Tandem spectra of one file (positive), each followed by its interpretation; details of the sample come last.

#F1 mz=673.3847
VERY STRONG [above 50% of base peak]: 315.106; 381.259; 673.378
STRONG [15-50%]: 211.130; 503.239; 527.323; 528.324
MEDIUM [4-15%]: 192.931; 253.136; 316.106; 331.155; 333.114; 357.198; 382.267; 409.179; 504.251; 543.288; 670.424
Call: Tentatively Rha-Rha-C10-C10, CCCCCCCC(CC(=O)O)OC(=O)CC(CCCCCCC)OC1OC(C)C(O)C(O)C1OC1OC(C)C(O)C(O)C1O or a related isomer (C32H58O13, [M+Na]+). Estimated probability 0.63. It comes off at 295 s.
Peak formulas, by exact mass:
381.259: C20H38NaO5+
409.179: C19H30NaO8+
673.378: C32H58NaO13+ (precursor)
Possible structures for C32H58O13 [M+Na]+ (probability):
Rha-Rha-C10-C10, CCCCCCCC(CC(=O)O)OC(=O)CC(CCCCCCC)OC1OC(C)C(O)C(O)C1OC1OC(C)C(O)C(O)C1O, p=0.63
CCCCCCCC(CC(=O)O)OC(=O)CC(CCCCCCC)OC1OC(C)C(O)C(OC2OC(C)C(O)C(O)C2O)C1O, p=0.06
CCCCCCCC(CC(=O)O)OC(=O)CC(CCCCCCC)OC1(OC2OC(C)C(O)C(O)C2O)COC(C)C(O)C1O, p=0.05
CCCCCC(C)C(CC(=O)O)OC(=O)CC(OC1OC(C)C(O)C(O)C1OC1OC(C)C(O)C(O)C1O)C(C)CCCCC, p=0.04
other, p=0.22

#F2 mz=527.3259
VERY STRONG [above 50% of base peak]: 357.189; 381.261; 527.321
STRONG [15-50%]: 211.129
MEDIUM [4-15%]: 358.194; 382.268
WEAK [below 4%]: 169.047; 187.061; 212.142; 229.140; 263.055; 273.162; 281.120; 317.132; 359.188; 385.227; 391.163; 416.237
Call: [M+Na]+ of C26H48O9; probably Rha-C10-C10, CCCCCCCC(CC(=O)O)OC(=O)CC(CCCCCCC)OC1OC(C)C(O)C(O)C1O or a near isomer. Estimated probability 0.78. It comes off at 309 s.
Peak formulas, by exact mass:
169.047: C6H10NaO4+
187.061: C8H11O5+
211.129: C10H20NaO3+
381.261: C20H38NaO5+
385.227: C20H33O7+
527.321: C26H48NaO9+ (precursor)
Possible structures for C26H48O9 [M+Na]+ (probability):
Rha-C10-C10, CCCCCCCC(CC(=O)O)OC(=O)CC(CCCCCCC)OC1OC(C)C(O)C(O)C1O, p=0.78
other, p=0.22

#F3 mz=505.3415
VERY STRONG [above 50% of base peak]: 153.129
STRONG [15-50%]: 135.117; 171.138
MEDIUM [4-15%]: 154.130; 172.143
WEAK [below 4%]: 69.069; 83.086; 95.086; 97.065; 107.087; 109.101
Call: [M+H]+ of C26H48O9; probably Rha-C10-C10, CCCCCCCC(CC(=O)O)OC(=O)CC(CCCCCCC)OC1OC(C)C(O)C(O)C1O or a near isomer. Estimated probability 0.80. It comes off at 316 s.
Peak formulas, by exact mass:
135.117: C10H15+
153.129: C10H17O+
171.138: C10H19O2+
Possible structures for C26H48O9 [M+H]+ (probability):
Rha-C10-C10, CCCCCCCC(CC(=O)O)OC(=O)CC(CCCCCCC)OC1OC(C)C(O)C(O)C1O, p=0.80
other, p=0.20

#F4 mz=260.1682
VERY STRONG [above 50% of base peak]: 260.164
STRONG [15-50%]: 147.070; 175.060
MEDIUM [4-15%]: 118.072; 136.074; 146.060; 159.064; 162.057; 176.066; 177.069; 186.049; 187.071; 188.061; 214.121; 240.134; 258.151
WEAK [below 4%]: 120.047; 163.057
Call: Best ion formula, uncertain: C16H22NO2+. It comes off at 322 s.

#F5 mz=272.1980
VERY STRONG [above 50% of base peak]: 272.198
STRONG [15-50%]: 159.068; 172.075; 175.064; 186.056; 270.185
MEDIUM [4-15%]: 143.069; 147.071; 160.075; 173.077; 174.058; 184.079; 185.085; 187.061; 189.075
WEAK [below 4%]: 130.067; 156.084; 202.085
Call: Ion C18H26NO+, likely [M+H]+ of C18H25NO; structure open. It comes off at 276 s.

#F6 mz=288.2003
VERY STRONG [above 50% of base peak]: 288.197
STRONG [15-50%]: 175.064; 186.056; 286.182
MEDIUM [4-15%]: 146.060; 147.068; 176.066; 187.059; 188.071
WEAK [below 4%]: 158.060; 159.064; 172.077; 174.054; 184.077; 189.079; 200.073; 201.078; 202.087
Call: Probably not a sample metabolite as such: calcium adduct ion, CaC17H30N+. Estimated probability 0.56. It comes off at 290 s.

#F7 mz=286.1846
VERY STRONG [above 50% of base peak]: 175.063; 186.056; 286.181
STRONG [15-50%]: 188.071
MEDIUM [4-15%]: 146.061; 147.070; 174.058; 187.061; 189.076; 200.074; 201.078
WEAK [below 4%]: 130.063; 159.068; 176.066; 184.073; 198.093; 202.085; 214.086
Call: Probably not a sample metabolite as such: calcium adduct ion, CaC15H29NNa+. Estimated probability 0.79. It comes off at 303 s.

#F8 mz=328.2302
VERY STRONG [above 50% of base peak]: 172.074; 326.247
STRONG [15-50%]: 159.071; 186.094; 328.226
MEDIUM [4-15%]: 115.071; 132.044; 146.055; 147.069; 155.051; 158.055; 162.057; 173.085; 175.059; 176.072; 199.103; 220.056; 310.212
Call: Best ion formula, uncertain: C21H30NO2+. A better scan would help confirm this. Some main peaks are unassigned, so the spectrum may be mixed. It comes off at 303 s.

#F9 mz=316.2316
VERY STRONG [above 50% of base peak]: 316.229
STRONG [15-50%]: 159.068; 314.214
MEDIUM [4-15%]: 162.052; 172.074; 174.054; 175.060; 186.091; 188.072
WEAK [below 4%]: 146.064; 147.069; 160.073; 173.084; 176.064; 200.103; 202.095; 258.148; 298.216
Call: Best ion formula, uncertain: C20H30NO2+. Estimated probability 0.77. It comes off at 311 s.
Peak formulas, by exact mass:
172.074: C11H10NO+
174.054: C10H8NO2+
186.091: C12H12NO+
188.072: C11H10NO2+
258.148: C16H20NO2+ (loss of C4H10)
298.216: C20H28NO+ (loss of H2O)
316.229: C20H30NO2+ (precursor)

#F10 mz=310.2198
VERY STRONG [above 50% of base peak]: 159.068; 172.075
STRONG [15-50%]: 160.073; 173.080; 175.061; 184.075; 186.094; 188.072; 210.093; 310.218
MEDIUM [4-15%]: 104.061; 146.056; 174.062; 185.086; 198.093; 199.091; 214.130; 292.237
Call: Ion C21H28NO+, likely [M+H]+ of C21H27NO; structure open. Estimated probability 0.79. It comes off at 302 s.
Peak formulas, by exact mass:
172.075: C11H10NO+
184.075: C12H10NO+
198.093: C13H12NO+
210.093: C14H12NO+
310.218: C21H28NO+ (precursor)
Possible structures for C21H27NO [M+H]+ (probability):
CCCCCC=CCC=CCCc1cc(=O)c2ccccc2[nH]1 (in silico), p=0.12
1-methyl-2-undeca-1,5-dienylquinolin-4-one, CCCCCC=CCCC=Cc1cc(=O)c2ccccc2n1C, p=0.03
other, p=0.85

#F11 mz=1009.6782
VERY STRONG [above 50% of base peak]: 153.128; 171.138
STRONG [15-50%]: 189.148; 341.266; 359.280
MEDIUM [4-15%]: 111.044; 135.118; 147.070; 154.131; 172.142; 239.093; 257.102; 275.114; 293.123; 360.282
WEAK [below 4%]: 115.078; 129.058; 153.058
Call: Tentatively Rha-C10-C10, CCCCCCCC(CC(=O)O)OC(=O)CC(CCCCCCC)OC1OC(C)C(O)C(O)C1O or a related isomer (C26H48O9, [2M+H]+). Another ion of the same compound would help confirm this. Estimated probability 0.59. It comes off at 318 s.
Peak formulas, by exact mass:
111.044: C6H7O2+
135.118: C10H15+
153.128: C10H17O+
171.138: C10H19O2+
189.148: C10H21O3+
239.093: C12H15O5+
257.102: C12H17O6+
275.114: C12H19O7+
293.123: C12H21O8+
341.266: C20H37O4+
359.280: C20H39O5+

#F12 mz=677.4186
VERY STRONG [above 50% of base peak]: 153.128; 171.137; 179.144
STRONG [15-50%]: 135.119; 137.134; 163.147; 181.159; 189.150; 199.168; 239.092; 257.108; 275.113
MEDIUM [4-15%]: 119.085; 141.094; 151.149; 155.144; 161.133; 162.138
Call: Best ion formula, uncertain: C34H61O13+. A better scan would help confirm this. Estimated probability 0.69. It comes off at 312 s.
Peak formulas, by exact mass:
119.085: C9H11+
137.134: C10H17+
151.149: C11H19+
153.128: C10H17O+
155.144: C10H19O+
161.133: C12H17+
163.147: C12H19+
171.137: C10H19O2+
179.144: C12H19O+
181.159: C12H21O+
189.150: C10H21O3+
199.168: C12H23O2+
239.092: C12H15O5+
275.113: C12H19O7+
Possible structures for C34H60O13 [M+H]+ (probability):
CCCCCC=CCCC(CC(=O)OC(CCCCCCC)CC(=O)O)OC1OC(C)C(O)C(O)C1OC1OC(C)C(O)C(O)C1O, p=0.18
CCCCCCC=CCC(CC(=O)O)OC(=O)CC(CCCCCCC)OC1OC(C)C(O)C(O)C1OC1OC(C)C(O)C(O)C1O, p=0.11
other, p=0.71

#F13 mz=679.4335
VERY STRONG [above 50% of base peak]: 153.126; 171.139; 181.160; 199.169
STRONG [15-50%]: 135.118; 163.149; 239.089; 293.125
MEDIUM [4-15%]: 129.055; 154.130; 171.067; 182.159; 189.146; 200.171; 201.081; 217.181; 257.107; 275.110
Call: Tentatively CCCCCCCCCC(CC(=O)OC(CCCCCCC)CC(=O)O)OC1OC(C)C(O)C(O)C1OC1OC(C)C(O)C(O)C1O or a related isomer (C34H62O13, [M+H]+). Estimated probability 0.52. It comes off at 320 s.
Peak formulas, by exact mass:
129.055: C6H9O3+
135.118: C10H15+
153.126: C10H17O+
163.149: C12H19+
171.139: C10H19O2+
181.160: C12H21O+
199.169: C12H23O2+
217.181: C12H25O3+
239.089: C12H15O5+
293.125: C12H21O8+
Possible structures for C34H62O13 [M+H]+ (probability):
CCCCCCCCCC(CC(=O)OC(CCCCCCC)CC(=O)O)OC1OC(C)C(O)C(O)C1OC1OC(C)C(O)C(O)C1O, p=0.18
CCCCCCCCCC(CC(=O)O)OC(=O)CC(CCCCCCC)OC1OC(C)C(O)C(O)C1OC1OC(C)C(O)C(O)C1O, p=0.14
other, p=0.68

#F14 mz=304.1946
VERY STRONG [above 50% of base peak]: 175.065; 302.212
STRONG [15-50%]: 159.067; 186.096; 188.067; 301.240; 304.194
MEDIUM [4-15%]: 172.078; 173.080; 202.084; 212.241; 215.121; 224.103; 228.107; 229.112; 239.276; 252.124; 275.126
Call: Ion formula C18H26NO3+; adduct and structure open. A better scan would help confirm this. Some main peaks are unassigned, so the spectrum may be mixed. It comes off at 291 s.

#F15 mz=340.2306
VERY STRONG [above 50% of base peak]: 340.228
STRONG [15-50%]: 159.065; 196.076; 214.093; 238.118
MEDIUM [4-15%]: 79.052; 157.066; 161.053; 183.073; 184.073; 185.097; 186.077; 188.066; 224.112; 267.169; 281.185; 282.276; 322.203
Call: Ion formula C22H30NO2+; adduct and structure open. A better scan would help confirm this. It comes off at 303 s.

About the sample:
Source: Pseudomonas aeruginosa
Acquired on: microTOF LC
Sample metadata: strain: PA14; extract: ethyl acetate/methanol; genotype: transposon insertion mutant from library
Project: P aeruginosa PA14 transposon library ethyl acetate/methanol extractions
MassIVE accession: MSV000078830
